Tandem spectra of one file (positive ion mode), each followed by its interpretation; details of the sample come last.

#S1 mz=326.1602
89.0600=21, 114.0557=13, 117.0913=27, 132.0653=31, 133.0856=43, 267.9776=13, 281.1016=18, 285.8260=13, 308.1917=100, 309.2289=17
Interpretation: Precursor loses C2H7N to 281.1016. Low-mass fragments fit 133.0856 C6H13O3+, 132.0653 C5H10NO3+, 117.0913 C6H13O2+, 89.0600 C4H9O2+. Eluted at 4.7 min.

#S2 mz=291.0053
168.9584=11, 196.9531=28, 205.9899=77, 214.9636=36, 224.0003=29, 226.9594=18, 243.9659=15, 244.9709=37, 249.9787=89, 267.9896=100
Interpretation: Likely inorganic or metal-containing ion. Confidence 0.80. Eluted at 1.9 min.

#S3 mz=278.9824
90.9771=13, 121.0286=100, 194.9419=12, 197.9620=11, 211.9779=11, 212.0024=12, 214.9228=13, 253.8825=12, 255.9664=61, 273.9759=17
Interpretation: Likely inorganic or metal-containing ion. Confidence 0.80. Eluted at 2.8 min.

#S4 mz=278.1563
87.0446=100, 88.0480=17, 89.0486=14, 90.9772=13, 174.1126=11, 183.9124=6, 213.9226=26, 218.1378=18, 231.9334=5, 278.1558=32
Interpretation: Not annotated. Eluted at 1.2 min.

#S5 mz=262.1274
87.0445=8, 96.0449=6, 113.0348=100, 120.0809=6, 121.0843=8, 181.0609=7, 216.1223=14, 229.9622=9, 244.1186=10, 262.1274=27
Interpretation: Precursor loses CH2O2 to 216.1223. Low-mass fragments fit 120.0809 C8H10N+, 113.0348 C4H5N2O2+, 96.0449 C5H6NO+, 87.0445 C4H7O2+. Eluted at 0.9 min.

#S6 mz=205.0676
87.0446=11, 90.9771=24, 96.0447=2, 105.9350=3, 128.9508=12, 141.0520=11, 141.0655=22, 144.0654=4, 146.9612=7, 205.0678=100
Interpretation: Precursor loses CH2O2 + H2O to 141.0520. Low-mass fragments fit 141.0655 C6H9N2O2+. Eluted at 0.8 min.

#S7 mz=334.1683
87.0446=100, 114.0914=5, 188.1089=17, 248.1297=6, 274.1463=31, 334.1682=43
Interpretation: Precursor loses C2H4O2 to 274.1463. Low-mass fragments fit 114.0914 C6H12NO+, 87.0446 C4H7O2+. Tentative formulas, best first: C15H28NO5S+ 0.22. Eluted at 0.9 min.

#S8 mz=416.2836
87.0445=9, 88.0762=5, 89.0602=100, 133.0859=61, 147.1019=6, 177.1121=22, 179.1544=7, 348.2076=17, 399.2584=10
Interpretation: C18H42NO9+; most likely C18H38O9 as [M+NH4]+. No structure assigned. Confidence 0.79. Eluted at 3.6 min.
Fragment ions: 399.2584: C18H39O9+ (NH3 lost); 177.1121: C8H17O4+; 147.1019: C7H15O3+; 133.0859: C6H13O3+; 89.0602: C4H9O2+; 87.0445: C4H7O2+
Ranked candidates for C18H38O9 [M+NH4]+: 3,6,9,12,15,18,21,24-octaoxahexacosan-1-ol, CCOCCOCCOCCOCCOCCOCCOCCOCCO: 0.23; something else: 0.77

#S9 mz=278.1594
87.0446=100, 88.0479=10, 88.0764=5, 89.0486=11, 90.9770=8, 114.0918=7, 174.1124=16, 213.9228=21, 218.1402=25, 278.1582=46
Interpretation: Best ion formula, uncertain: C12H24NO6+. Confidence 0.61. Eluted at 1.2 min.
Fragment ions: 278.1582: C12H24NO6+ (precursor); 174.1124: C8H16NO3+ (C4H8O3 lost); 114.0918: C6H12NO+ (C6H12O5 lost); 88.0764: C4H10NO+ (C8H14O5 lost); 87.0446: C4H7O2+ (C8H17NO4 lost)

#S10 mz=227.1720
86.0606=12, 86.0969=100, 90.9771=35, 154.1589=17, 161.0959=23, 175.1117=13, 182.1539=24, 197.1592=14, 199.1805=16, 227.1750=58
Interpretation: Low-mass fragments fit 154.1589 C10H20N+, 86.0969 C5H12N+. Eluted at 4.4 min.

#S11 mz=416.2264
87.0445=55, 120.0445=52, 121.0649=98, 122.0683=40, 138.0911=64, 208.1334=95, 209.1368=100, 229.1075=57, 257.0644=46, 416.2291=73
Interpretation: Low-mass fragments fit 138.0911 C8H12NO+, 121.0649 C8H9O+, 87.0445 C4H7O2+. Eluted at 3.9 min.

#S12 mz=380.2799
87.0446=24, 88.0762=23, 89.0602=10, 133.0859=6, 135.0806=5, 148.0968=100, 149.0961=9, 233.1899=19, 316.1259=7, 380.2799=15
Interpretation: Best ion formula, uncertain: C22H38NO4+. Confidence 0.90. Eluted at 3.8 min.
Fragment ions: 380.2799: C22H38NO4+ (precursor); 233.1899: C16H25O+ (C6H13NO3 lost); 149.0961: C10H13O+; 148.0968: C6H14NO3+; 135.0806: C9H11O+; 88.0762: C4H10NO+; 87.0446: C4H7O2+

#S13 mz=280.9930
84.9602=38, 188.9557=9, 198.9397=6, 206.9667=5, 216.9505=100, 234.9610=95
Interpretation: Likely inorganic or metal-containing ion. Confidence 0.80. Eluted at 0.7 min.

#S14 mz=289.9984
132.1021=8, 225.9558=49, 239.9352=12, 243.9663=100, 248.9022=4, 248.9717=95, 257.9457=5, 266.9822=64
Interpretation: Likely inorganic or metal-containing ion. Confidence 0.80. Eluted at 2.0 min.

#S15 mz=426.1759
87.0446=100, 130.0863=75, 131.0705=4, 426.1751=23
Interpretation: Tentative formulas, best first: C20H28NO9+ 0.88. Assuming C20H28NO9+: fragments: 131.0705 C6H11O3+, 87.0446 C4H7O2+. Eluted at 3.6 min.

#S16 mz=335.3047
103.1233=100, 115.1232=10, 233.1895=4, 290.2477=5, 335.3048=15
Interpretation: Tentative formulas, best first: C21H39N2O+ 0.76. If right, neutral C21H38N2O, [M+H]+. Assuming C21H39N2O+: peaks explained: 290.2477 C19H32NO+, 233.1895 C16H25O+, 115.1232 C6H15N2+, 103.1233 C5H15N2+. Eluted at 4.4 min.

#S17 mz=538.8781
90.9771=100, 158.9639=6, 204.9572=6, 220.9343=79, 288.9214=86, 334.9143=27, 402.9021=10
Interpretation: Likely inorganic or metal-containing ion. Confidence 0.80. Eluted at 0.7 min.

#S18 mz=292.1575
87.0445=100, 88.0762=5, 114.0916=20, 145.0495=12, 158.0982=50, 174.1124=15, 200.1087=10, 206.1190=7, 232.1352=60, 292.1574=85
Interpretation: Low-mass fragments fit 174.1124 C8H16NO3+, 145.0495 C6H9O4+, 114.0916 C6H12NO+, 88.0762 C4H10NO+, 87.0445 C4H7O2+. Eluted at 0.8 min.

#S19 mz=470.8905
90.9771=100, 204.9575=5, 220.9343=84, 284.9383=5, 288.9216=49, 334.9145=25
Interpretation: Likely inorganic or metal-containing ion. Confidence 0.80. Eluted at 0.7 min.

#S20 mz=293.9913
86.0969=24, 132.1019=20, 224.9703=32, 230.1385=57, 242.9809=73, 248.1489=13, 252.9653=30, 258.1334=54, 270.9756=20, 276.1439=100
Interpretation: Low-mass fragments fit 86.0969 C5H12N+. Eluted at 1.0 min.

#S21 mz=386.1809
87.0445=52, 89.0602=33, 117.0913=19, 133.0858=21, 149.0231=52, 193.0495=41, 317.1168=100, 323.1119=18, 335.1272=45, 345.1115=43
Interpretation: C18H28NO8+; most likely C18H24O8 as [M+NH4]+. No structure assigned. A better scan would help confirm this. Confidence 0.91. Eluted at 4.6 min.
Fragment ions: 323.1119: C16H19O7+ (C2H9NO lost); 193.0495: C10H9O4+ (C8H19NO4 lost); 149.0231: C8H5O3+; 133.0858: C6H13O3+; 117.0913: C6H13O2+; 89.0602: C4H9O2+; 87.0445: C4H7O2+

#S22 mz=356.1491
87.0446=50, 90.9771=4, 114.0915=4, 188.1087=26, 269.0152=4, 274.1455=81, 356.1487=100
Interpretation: Low-mass fragments fit 114.0915 C6H12NO+, 87.0446 C4H7O2+. Eluted at 0.8 min.

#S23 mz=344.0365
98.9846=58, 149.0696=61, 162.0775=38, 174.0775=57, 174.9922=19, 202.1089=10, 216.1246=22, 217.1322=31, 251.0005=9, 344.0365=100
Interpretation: No annotation. Eluted at 1.9 min.

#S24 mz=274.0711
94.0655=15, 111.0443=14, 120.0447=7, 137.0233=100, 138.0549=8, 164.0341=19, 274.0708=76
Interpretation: [M+H]+ of C14H11NO5, probably 4-[(3,4-dihydroxybenzoyl)amino]benzoic acid, O=C(O)c1ccc(NC(=O)c2ccc(O)c(O)c2)cc1. Class: Benzene and substituted derivatives. Confidence 0.72. Eluted at 3.9 min.
Fragment ions: 274.0708: C14H12NO5+ (precursor); 164.0341: C8H6NO3+ (C6H6O2 lost); 138.0549: C7H8NO2+ (C7H4O3 lost); 137.0233: C7H5O3+ (C7H7NO2 lost); 120.0447: C7H6NO+ (C7H6O4 lost); 111.0443: C6H7O2+ (C8H5NO3 lost); 94.0655: C6H8N+ (C8H4O5 lost)
Ranked candidates for C14H11NO5 [M+H]+: 4-[(3,4-dihydroxybenzoyl)amino]benzoic acid, O=C(O)c1ccc(NC(=O)c2ccc(O)c(O)c2)cc1: 0.72; something else: 0.28

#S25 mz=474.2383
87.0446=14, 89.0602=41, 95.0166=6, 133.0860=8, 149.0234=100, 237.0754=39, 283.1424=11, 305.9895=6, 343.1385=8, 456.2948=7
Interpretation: Low-mass fragments fit 133.0860 C6H13O3+, 89.0602 C4H9O2+, 87.0446 C4H7O2+. Eluted at 4.5 min.

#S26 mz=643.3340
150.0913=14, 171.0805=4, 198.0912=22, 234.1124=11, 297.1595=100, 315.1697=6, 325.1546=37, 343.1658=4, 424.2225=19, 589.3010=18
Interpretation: Best ion formula, uncertain: C33H47N4O9+. Confidence 0.62. Eluted at 4.8 min.
Fragment ions: 589.3010: C33H41N4O6+ (3 H2O lost); 424.2225: C24H30N3O4+; 343.1658: C19H23N2O4+; 325.1546: C19H21N2O3+; 315.1697: C18H23N2O3+; 297.1595: C18H21N2O2+; 234.1124: C13H16NO3+; 198.0912: C13H12NO+; 171.0805: C12H11O+; 150.0913: C9H12NO+

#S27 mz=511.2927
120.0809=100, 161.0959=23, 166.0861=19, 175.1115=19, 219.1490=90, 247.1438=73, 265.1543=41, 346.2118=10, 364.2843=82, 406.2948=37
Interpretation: [M+H]+ of C28H38N4O5; a weak lead is Bilaid A, CC(C)C(NC(=O)C(N)Cc1ccccc1)C(=O)NC(C(=O)NC(Cc1ccccc1)C(=O)O)C(C)C or something close to it. Confidence 0.64. Eluted at 4.8 min.
Fragment ions: 346.2118: C19H28N3O3+ (C9H11NO2 lost); 265.1543: C14H21N2O3+; 247.1438: C14H19N2O2+; 219.1490: C13H19N2O+; 175.1115: C12H15O+; 166.0861: C9H12NO2+; 161.0959: C11H13O+; 120.0809: C8H10N+
Ranked candidates for C28H38N4O5 [M+H]+: Bilaid A, CC(C)C(NC(=O)C(N)Cc1ccccc1)C(=O)NC(C(=O)NC(Cc1ccccc1)C(=O)O)C(C)C: 0.64; something else: 0.36

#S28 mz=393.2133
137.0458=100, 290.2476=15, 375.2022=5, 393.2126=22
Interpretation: Tentative formulas, best first: C19H29N4O5+ 0.52. If right, neutral C19H28N4O5, [M+H]+. Assuming C19H29N4O5+: main product ions: 375.2022 C19H27N4O4+, 137.0458 C5H5N4O+. Eluted at 4.0 min.

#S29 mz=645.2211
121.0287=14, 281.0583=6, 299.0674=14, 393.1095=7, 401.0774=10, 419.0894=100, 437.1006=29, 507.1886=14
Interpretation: Tentative formulas, best first: C36H34N2NaO8+ 0.13. Eluted at 2.9 min.

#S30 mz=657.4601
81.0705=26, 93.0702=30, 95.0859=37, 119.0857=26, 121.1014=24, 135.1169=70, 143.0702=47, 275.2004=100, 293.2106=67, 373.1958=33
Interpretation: Tentative formulas, best first: C35H66N2O7P+ 0.72. If right, neutral C35H65N2O7P, [M+H]+. Assuming C35H66N2O7P+: peaks explained: 293.2106 C18H29O3+, 275.2004 C18H27O2+, 143.0702 C7H11O3+, 135.1169 C10H15+, 121.1014 C9H13+, 119.0857 C9H11+, 95.0859 C7H11+, 93.0702 C7H9+, 81.0705 C6H9+. Eluted at 4.9 min.

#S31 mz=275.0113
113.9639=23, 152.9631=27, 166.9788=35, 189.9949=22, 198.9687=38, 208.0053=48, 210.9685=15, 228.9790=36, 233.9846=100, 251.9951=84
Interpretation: Likely inorganic or metal-containing ion. Confidence 0.80. Eluted at 2.8 min.

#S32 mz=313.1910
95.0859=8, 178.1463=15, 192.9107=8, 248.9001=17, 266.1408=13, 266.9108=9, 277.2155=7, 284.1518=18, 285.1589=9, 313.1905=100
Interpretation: Best ion formula, uncertain: C19H25N2O2+. Confidence 0.77. Eluted at 3.4 min.
Fragment ions: 313.1905: C19H25N2O2+ (precursor); 285.1589: C17H21N2O2+ (C2H4 lost); 284.1518: C17H20N2O2+•; 266.1408: C17H18N2O+•; 178.1463: C11H18N2+•; 95.0859: C7H11+

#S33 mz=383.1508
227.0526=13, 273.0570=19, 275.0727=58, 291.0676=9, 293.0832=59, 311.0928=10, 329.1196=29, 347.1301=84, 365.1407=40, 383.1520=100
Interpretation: Precursor loses H2O to 365.1407, 2 H2O to 347.1301, 3 H2O to 329.1196. Eluted at 4.9 min.

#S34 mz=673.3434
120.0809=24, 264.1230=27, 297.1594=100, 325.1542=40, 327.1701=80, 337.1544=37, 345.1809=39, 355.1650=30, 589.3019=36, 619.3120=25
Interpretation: Precursor loses 3 H2O to 619.3120. Low-mass fragments fit 120.0809 C8H10N+. Tentative formulas, best first: C34H49N4O10+ 0.16. Eluted at 4.8 min.

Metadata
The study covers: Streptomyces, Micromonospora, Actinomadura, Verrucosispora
Mass spectrometer: Q Exactive
Time: 7 days
Strain: PTE-013
Material: bacterial culture crude extract
Medium: medium A1
Method: Q Exactive, C18, positive mode
Extract: ethyl acetate
Data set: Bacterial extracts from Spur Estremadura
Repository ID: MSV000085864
